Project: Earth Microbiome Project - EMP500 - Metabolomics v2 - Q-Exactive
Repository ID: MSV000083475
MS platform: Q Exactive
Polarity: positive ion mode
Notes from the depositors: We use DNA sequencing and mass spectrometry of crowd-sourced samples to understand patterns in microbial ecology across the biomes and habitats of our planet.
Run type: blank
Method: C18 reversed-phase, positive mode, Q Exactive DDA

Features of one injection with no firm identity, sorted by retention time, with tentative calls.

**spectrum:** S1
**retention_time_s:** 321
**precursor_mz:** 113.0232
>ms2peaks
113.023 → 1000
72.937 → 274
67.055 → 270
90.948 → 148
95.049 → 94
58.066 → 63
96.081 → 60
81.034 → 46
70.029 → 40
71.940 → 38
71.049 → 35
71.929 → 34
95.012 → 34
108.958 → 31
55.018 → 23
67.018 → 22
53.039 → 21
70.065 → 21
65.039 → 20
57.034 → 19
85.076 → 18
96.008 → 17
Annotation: Precursor loses H2O to 95.012. Ion formula probably C5H5O3+.

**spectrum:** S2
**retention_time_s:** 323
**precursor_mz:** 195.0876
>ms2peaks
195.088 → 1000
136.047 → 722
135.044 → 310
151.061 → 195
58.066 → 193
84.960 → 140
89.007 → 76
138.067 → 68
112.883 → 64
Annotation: Ion formula probably C8H11N4O2+.

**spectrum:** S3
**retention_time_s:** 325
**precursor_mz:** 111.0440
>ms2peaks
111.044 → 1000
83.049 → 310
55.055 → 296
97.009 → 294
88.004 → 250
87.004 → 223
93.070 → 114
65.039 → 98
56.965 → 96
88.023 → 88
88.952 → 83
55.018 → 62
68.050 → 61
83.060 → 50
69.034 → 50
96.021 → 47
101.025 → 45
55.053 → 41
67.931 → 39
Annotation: Precursor loses CO to 83.049, C2H2O to 69.034, CH2O2 to 65.039. Ion formula C6H7O2+; adduct and structure open.

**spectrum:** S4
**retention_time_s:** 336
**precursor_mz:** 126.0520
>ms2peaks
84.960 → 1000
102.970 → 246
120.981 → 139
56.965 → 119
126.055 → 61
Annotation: Reads as inorganic or metal-containing ion. (p = 0.80)

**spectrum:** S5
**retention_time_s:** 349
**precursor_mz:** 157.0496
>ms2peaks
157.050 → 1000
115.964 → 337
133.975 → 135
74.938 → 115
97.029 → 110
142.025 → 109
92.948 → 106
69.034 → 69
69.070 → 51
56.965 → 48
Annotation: Precursor loses C2H4O2 to 97.029. Likely formula C7H8O4 ([M+H]+, ion C7H9O4+).

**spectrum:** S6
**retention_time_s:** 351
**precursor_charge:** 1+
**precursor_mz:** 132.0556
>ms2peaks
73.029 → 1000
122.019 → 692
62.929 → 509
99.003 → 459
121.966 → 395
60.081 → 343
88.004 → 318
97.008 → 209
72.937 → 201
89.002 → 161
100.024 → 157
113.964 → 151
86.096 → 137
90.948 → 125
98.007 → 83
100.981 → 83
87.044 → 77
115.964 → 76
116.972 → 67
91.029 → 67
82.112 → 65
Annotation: Small ions: 91.029 C5H3N2+.

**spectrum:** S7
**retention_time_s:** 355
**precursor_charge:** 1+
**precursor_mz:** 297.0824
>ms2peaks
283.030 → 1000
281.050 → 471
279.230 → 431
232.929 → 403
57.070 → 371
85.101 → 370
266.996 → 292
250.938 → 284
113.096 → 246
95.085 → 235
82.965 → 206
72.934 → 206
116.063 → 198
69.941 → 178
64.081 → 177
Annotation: Small ions: 95.085 C7H11+, 85.101 C6H13+, 57.070 C4H9+.

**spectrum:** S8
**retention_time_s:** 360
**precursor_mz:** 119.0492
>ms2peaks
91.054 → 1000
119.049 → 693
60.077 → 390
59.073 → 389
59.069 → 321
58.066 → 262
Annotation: Precursor loses CO to 91.054. Ion formula C8H7O+; adduct and structure open. Possibly formed in the source.

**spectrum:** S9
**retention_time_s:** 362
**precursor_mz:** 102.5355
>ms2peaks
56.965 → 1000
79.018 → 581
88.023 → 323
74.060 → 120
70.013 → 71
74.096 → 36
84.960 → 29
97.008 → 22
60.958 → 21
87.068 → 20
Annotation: No annotation.

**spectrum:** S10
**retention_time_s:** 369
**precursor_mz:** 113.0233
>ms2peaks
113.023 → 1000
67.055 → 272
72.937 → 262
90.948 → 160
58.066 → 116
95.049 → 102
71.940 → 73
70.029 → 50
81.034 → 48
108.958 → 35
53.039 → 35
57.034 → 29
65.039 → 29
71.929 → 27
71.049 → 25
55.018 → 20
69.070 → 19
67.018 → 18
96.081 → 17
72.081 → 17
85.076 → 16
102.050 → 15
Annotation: Ion formula probably C5H5O3+.

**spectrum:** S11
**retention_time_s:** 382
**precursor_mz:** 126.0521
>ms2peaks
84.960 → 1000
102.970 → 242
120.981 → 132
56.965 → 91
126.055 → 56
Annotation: Reads as inorganic or metal-containing ion. (p = 0.80)

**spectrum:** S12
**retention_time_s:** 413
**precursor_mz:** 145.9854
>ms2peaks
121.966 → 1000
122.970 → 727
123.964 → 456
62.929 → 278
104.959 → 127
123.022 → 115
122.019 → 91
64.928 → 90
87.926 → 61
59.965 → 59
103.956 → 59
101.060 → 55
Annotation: Reads as inorganic or metal-containing ion. (p = 0.80)

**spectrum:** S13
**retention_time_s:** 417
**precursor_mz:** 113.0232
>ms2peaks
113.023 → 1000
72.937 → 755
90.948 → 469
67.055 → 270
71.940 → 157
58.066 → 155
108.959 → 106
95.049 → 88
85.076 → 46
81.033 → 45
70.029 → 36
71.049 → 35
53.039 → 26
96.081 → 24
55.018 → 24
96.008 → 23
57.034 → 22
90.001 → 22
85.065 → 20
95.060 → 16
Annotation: Ion formula probably C5H5O3+. Much of the strong signal is not assigned to this ion.

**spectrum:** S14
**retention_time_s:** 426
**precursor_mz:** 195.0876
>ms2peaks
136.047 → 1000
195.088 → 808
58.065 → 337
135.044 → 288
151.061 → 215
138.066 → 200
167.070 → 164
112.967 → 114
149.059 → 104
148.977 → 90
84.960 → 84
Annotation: Ion formula probably C8H11N4O2+.

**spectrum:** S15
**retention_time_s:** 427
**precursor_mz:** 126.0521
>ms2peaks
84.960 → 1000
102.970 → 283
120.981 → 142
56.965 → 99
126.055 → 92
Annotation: Reads as inorganic or metal-containing ion. (p = 0.80)
